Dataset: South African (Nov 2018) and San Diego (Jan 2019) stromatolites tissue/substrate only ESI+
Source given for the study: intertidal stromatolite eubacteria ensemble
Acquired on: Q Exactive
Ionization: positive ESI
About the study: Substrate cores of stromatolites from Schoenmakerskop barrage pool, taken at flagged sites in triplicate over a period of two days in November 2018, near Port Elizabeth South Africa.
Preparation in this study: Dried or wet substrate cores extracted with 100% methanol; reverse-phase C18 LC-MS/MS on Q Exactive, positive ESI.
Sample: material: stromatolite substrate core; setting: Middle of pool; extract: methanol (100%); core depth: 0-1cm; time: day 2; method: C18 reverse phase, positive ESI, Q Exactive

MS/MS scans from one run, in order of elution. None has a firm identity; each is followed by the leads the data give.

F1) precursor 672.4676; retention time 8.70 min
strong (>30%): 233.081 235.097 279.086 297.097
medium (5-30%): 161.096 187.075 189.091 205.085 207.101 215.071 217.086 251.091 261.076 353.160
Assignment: Tentative composition C36H66NO10+. This ion alone may not settle the call. Estimated probability 0.64.
Fragment ions: 161.096 C11H13O+; 187.075 C12H11O2+; 189.091 C12H13O2+; 205.085 C12H13O3+; 207.101 C12H15O3+; 215.071 C13H11O3+; 217.086 C13H13O3+; 233.081 C13H13O4+; 235.097 C13H15O4+; 251.091 C13H15O5+; 261.076 C14H13O5+; 279.086 C14H15O6+; 297.097 C14H17O7+; 353.160 C18H25O7+

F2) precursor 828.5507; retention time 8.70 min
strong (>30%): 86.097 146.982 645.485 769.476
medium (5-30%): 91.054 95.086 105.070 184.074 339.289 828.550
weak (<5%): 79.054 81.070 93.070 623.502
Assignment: Ion C46H80NNaO8P+, likely [M+Na]+ of C46H80NO8P; structure open. Estimated probability 0.81.
Fragment ions: 81.070 C6H9+; 86.097 C5H12N+; 91.054 C7H7+; 93.070 C7H9+; 95.086 C7H11+; 105.070 C8H9+; 146.982 C2H5NaO4P+; 339.289 C21H39O3+; 769.476 C43H71NaO8P+; 828.550 C46H80NNaO8P+ precursor

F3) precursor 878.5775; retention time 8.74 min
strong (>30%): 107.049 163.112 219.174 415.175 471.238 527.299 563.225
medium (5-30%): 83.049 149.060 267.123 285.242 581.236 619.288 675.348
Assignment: Ion C52H80NO10+, likely [M+NH4]+ of C52H76O10; structure open. Likely class: Benzene and substituted derivatives. Estimated probability 0.75.
Fragment ions: 83.049 C5H7O+; 107.049 C7H7O+; 149.060 C9H9O2+; 163.112 C11H15O+; 219.174 C15H23O+; 267.123 C14H19O5+; 285.242 C17H33O3+; 415.175 C23H27O7+; 471.238 C27H35O7+; 527.299 C31H43O7+; 581.236 C32H37O10+

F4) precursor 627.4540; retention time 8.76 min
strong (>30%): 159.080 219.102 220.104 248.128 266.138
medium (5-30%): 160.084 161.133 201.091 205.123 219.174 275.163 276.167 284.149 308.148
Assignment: Fragments with one fitting formula: 161.133 C12H17+. No formula scored well. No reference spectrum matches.

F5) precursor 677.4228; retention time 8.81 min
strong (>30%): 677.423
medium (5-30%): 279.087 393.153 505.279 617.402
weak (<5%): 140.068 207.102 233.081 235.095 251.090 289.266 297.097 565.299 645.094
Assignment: Tentative composition C36H62NaO10+. This scan alone may not settle the call. Estimated probability 0.62.
Fragment ions: 207.102 C12H15O3+; 233.081 C13H13O4+; 235.095 C13H15O4+; 279.087 C14H15O6+; 297.097 C14H17O7+; 393.153 C18H26NaO8+; 505.279 C26H42NaO8+; 565.299 C28H46NaO10+; 617.402 C34H58NaO8+; 677.423 C36H62NaO10+ precursor

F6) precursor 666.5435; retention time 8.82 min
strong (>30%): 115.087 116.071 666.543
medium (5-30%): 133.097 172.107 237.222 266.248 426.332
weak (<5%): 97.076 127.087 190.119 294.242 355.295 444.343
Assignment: Tentative composition C38H72N3O6+. Estimated probability 0.61.
Fragment ions: 115.087 C5H11N2O+; 116.071 C5H10NO2+; 127.087 C6H11N2O+; 133.097 C5H13N2O2+; 172.107 C7H14N3O2+; 237.222 C16H29O+; 266.248 C17H32NO+; 294.242 C18H32NO2+; 355.295 C20H39N2O3+; 426.332 C23H44N3O4+; 666.543 C38H72N3O6+ precursor

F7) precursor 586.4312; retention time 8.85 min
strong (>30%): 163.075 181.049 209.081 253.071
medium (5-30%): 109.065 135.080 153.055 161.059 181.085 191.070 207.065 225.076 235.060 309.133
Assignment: Ion C32H60NO8+, likely [M+NH4]+ of C32H56O8; structure open. Estimated probability 0.77.
Fragment ions: 109.065 C7H9O+; 135.080 C9H11O+; 153.055 C8H9O3+; 161.059 C10H9O2+; 163.075 C10H11O2+; 181.049 C9H9O4+; 191.070 C11H11O3+; 207.065 C11H11O4+; 209.081 C11H13O4+; 225.076 C11H13O5+; 235.060 C12H11O5+; 253.071 C12H13O6+; 309.133 C16H21O6+

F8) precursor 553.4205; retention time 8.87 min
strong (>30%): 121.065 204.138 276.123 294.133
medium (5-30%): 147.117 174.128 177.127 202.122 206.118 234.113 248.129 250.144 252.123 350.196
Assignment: Fragments with one fitting formula: 174.128 C12H16N+, 147.117 C11H15+. Tentative formulas, best first: C31H57N2O6+ 0.42. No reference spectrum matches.

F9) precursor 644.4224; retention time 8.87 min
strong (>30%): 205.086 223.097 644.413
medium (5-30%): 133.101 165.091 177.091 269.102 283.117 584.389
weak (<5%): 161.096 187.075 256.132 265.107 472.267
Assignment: Tentative formulas, best first: C30H62NO13+ 0.63. Under C30H62NO13+: fragment formulas: 283.117 C14H19O6+, 269.102 C13H17O6+, 265.107 C14H17O5+, 256.132 C16H18NO2+, 223.097 C12H15O4+, 205.086 C12H13O3+, 187.075 C12H11O2+, 177.091 C11H13O2+, 165.091 C10H13O2+, 161.096 C11H13O+, 133.101 C10H13+. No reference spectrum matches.

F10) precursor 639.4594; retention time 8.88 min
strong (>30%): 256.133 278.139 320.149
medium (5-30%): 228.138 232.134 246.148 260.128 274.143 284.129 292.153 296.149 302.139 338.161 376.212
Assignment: Tentative formulas, best first: C35H63N2O8+ 0.16. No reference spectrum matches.

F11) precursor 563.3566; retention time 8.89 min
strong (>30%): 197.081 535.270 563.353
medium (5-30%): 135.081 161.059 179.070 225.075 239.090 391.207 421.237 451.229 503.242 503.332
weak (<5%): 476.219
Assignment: Ion C30H52NaO8+, likely [M+Na]+ of C30H52O8; structure open. This ion alone may not settle the call. Estimated probability 0.78.
Fragment ions: 135.081 C9H11O+; 161.059 C10H9O2+; 179.070 C10H11O3+; 197.081 C10H13O4+; 225.075 C11H13O5+; 239.090 C12H15O5+; 451.229 C22H36NaO8+; 503.332 C28H48NaO6+; 563.353 C30H52NaO8+ precursor

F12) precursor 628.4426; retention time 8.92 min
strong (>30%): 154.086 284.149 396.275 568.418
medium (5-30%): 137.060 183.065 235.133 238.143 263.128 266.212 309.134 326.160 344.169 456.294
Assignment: Ion C34H62NO9+, likely [M+H]+ of C34H61NO9; structure open. Estimated probability 0.75.
Fragment ions: 137.060 C8H9O2+; 154.086 C8H12NO2+; 183.065 C9H11O4+; 235.133 C14H19O3+; 238.143 C13H20NO3+; 263.128 C15H19O4+; 266.212 C16H28NO2+; 284.149 C14H22NO5+; 309.134 C16H21O6+; 326.160 C16H24NO6+; 344.169 C16H26NO7+; 396.275 C22H38NO5+; 456.294 C24H42NO7+; 568.418 C32H58NO7+

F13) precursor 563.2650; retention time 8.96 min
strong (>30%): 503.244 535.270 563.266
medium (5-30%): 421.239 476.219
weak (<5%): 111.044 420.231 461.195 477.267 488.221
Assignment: Tentative composition C34H35N4O4+. Likely class: Tetrapyrroles and derivatives. Estimated probability 0.82.
Possible structures for C34H34N4O4 [M+H]+ (probability): C=CC1=C(C)c2cc3[nH]c(cc4nc(cc5[nH]c(cc1n2)c(C)c5CCC(=O)O)C(CCOC=O)=C4C)c(C)c3C=C (0.20); something else (0.80)
Fragment ions: 420.231 C30H30NO+; 476.219 C32H30NO3+; 488.221 C33H30NO3+; 503.244 C32H31N4O2+; 535.270 C33H35N4O3+; 563.266 C34H35N4O4+ precursor

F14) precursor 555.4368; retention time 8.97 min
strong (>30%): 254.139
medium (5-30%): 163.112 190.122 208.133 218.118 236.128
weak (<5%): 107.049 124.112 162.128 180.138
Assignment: Tentative composition C31H59N2O6+. Estimated probability 0.57.
Fragment ions: 107.049 C7H7O+; 162.128 C11H16N+; 163.112 C11H15O+; 190.122 C12H16NO+; 208.133 C12H18NO2+; 218.118 C13H16NO2+; 236.128 C13H18NO3+; 254.139 C13H20NO4+

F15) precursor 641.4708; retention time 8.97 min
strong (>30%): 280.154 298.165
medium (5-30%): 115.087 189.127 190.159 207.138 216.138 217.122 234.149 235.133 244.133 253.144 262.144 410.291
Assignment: Tentative composition C35H65N2O8+. This ion alone may not settle the call. Estimated probability 0.72.
Fragment ions: 115.087 C5H11N2O+; 189.127 C13H17O+; 190.159 C13H20N+; 207.138 C13H19O2+; 216.138 C14H18NO+; 217.122 C14H17O2+; 234.149 C14H20NO2+; 235.133 C14H19O3+; 244.133 C15H18NO2+; 253.144 C14H21O4+; 262.144 C15H20NO3+; 280.154 C15H22NO4+; 298.165 C15H24NO5+; 410.291 C23H40NO5+

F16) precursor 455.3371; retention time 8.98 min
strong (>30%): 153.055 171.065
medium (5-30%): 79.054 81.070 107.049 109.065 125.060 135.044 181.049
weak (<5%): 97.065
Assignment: Tentative composition C26H47O6+. This ion alone may not settle the call. Estimated probability 0.89.
Fragment ions: 79.054 C6H7+; 81.070 C6H9+; 97.065 C6H9O+; 107.049 C7H7O+; 109.065 C7H9O+; 125.060 C7H9O2+; 135.044 C8H7O2+; 153.055 C8H9O3+; 171.065 C8H11O4+; 181.049 C9H9O4+

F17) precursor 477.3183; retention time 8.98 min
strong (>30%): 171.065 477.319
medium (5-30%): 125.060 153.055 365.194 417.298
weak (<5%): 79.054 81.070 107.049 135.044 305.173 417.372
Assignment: Ion C26H46NaO6+, likely [M+Na]+ of C26H46O6; structure open. Estimated probability 0.89.
Possible structures for C26H46O6 [M+Na]+ (probability): CCCCC(CC)COC(=O)C1CCC(OC(C)=O)CC1C(=O)OCC(CC)CCCC (in silico) (0.06); CCCCC(CC)COC(=O)C1CC(OC(C)=O)CC(C(=O)OCC(CC)CCCC)C1 (in silico) (0.04); something else (0.90)
Fragment ions: 81.070 C6H9+; 125.060 C7H9O2+; 135.044 C8H7O2+; 153.055 C8H9O3+; 171.065 C8H11O4+; 305.173 C16H26NaO4+; 365.194 C18H30NaO6+; 417.298 C24H42NaO4+; 477.319 C26H46NaO6+ precursor

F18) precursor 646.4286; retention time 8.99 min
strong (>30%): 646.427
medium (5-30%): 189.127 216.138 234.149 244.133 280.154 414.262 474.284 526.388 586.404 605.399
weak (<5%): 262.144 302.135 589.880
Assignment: Ion C35H61NNaO8+, likely [M+Na]+ of C35H61NO8; structure open. Estimated probability 0.72.
Fragment ions: 189.127 C13H17O+; 216.138 C14H18NO+; 234.149 C14H20NO2+; 244.133 C15H18NO2+; 262.144 C15H20NO3+; 280.154 C15H22NO4+; 302.135 C15H21NNaO4+; 414.262 C23H37NNaO4+; 474.284 C25H41NNaO6+; 605.399 C33H58NaO8+; 646.427 C35H61NNaO8+ precursor

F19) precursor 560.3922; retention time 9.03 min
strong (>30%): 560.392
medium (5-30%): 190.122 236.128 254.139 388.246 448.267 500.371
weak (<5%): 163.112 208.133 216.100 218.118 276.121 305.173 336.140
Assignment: Ion C31H55NNaO6+, likely [M+Na]+ of C31H55NO6; structure open. Likely class: Fatty Acyls. This scan alone may not settle the call. Estimated probability 0.70.
Fragment ions: 163.112 C11H15O+; 190.122 C12H16NO+; 208.133 C12H18NO2+; 216.100 C11H15NNaO2+; 218.118 C13H16NO2+; 236.128 C13H18NO3+; 254.139 C13H20NO4+; 276.121 C13H19NNaO4+; 336.140 C15H23NNaO6+; 388.246 C21H35NNaO4+; 448.267 C23H39NNaO6+; 500.371 C29H51NNaO4+; 560.392 C31H55NNaO6+ precursor

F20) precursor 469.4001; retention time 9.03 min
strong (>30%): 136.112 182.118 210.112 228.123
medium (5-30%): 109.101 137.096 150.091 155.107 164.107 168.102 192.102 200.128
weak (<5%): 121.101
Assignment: Tentative composition C27H53N2O4+. This ion alone may not settle the call. Estimated probability 0.69.
Fragment ions: 109.101 C8H13+; 121.101 C9H13+; 136.112 C9H14N+; 137.096 C9H13O+; 150.091 C9H12NO+; 155.107 C9H15O2+; 164.107 C10H14NO+; 168.102 C9H14NO2+; 182.118 C10H16NO2+; 192.102 C11H14NO2+; 200.128 C10H18NO3+; 210.112 C11H16NO3+; 228.123 C11H18NO4+

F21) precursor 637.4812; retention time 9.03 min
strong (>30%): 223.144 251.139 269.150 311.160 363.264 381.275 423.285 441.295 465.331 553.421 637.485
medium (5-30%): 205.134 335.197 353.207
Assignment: Tentative formulas, best first: C36H65N2O7+ 0.10. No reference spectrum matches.

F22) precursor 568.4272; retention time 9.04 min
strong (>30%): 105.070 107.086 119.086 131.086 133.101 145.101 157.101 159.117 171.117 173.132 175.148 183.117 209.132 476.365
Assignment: Fragments with one fitting formula: 173.132 C13H17+, 171.117 C13H15+, 159.117 C12H15+, 157.101 C12H13+, 145.101 C11H13+, 133.101 C10H13+, 131.086 C10H11+, 119.086 C9H11+, 107.086 C8H11+, 105.070 C8H9+. Tentative formulas, best first: C36H59NO2P+ 0.09. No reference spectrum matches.

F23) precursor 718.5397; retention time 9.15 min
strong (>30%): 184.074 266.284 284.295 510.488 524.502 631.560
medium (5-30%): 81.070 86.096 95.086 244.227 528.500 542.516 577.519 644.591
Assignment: Tentative composition C39H77NO8P+. This scan alone may not settle the call. Estimated probability 0.53.
Fragment ions: 81.070 C6H9+; 86.096 C5H12N+; 95.086 C7H11+; 184.074 C5H15NO4P+; 244.227 C14H30NO2+; 266.284 C18H36N+; 284.295 C18H38NO+; 510.488 C32H64NO3+; 524.502 C33H66NO3+; 528.500 C32H66NO4+; 542.516 C33H68NO4+; 577.519 C37H69O4+

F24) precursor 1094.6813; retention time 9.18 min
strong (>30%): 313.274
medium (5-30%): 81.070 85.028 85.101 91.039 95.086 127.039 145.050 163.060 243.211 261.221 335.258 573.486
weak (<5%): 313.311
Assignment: Fragments with one fitting formula: 95.086 C7H11+, 91.039 C3H7O3+, 85.101 C6H13+, 85.028 C4H5O2+, 81.070 C6H9+. No formula scored well. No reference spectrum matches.

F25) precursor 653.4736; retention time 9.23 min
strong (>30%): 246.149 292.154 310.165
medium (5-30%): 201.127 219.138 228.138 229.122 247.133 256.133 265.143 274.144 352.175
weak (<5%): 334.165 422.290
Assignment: Tentative composition C36H65N2O8+. Estimated probability 0.70.
Fragment ions: 201.127 C14H17O+; 219.138 C14H19O2+; 228.138 C15H18NO+; 229.122 C15H17O2+; 246.149 C15H20NO2+; 247.133 C15H19O3+; 256.133 C16H18NO2+; 265.143 C15H21O4+; 274.144 C16H20NO3+; 292.154 C16H22NO4+; 310.165 C16H24NO5+; 334.165 C18H24NO5+; 352.175 C18H26NO6+; 422.290 C24H40NO5+

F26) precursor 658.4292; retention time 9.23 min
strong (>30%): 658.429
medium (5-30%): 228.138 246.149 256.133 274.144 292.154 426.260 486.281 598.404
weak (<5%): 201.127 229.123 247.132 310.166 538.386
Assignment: Tentative composition C36H61NNaO8+. This ion alone may not settle the call. Estimated probability 0.69.
Fragment ions: 201.127 C14H17O+; 228.138 C15H18NO+; 229.123 C15H17O2+; 246.149 C15H20NO2+; 247.132 C15H19O3+; 256.133 C16H18NO2+; 274.144 C16H20NO3+; 292.154 C16H22NO4+; 310.166 C16H24NO5+; 426.260 C24H37NNaO4+; 486.281 C26H41NNaO6+; 598.404 C34H57NNaO6+; 658.429 C36H61NNaO8+ precursor

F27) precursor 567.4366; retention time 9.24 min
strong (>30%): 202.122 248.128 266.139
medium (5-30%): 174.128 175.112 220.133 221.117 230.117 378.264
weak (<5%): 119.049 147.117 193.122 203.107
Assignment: Tentative composition C32H59N2O6+. Estimated probability 0.66.
Fragment ions: 147.117 C11H15+; 174.128 C12H16N+; 175.112 C12H15O+; 202.122 C13H16NO+; 203.107 C13H15O2+; 220.133 C13H18NO2+; 221.117 C13H17O3+; 230.117 C14H16NO2+; 248.128 C14H18NO3+; 266.139 C14H20NO4+; 378.264 C22H36NO4+

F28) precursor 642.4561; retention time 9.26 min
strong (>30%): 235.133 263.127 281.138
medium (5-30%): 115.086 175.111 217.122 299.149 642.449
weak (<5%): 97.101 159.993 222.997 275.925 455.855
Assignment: Tentative formulas, best first: C35H64NO9+ 0.51. Under C35H64NO9+: fragments: 299.149 C15H23O6+, 281.138 C15H21O5+, 263.127 C15H19O4+, 235.133 C14H19O3+, 217.122 C14H17O2+, 175.111 C12H15O+. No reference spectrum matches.

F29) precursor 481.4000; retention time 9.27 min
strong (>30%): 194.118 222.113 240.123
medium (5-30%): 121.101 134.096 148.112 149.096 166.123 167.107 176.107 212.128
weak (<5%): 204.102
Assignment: Ion C28H53N2O4+, likely [M+NH4]+ of C28H49NO4; structure open. Estimated probability 0.79.
Fragment ions: 121.101 C9H13+; 134.096 C9H12N+; 148.112 C10H14N+; 149.096 C10H13O+; 166.123 C10H16NO+; 167.107 C10H15O2+; 176.107 C11H14NO+; 194.118 C11H16NO2+; 212.128 C11H18NO3+; 222.113 C12H16NO3+; 240.123 C12H18NO4+
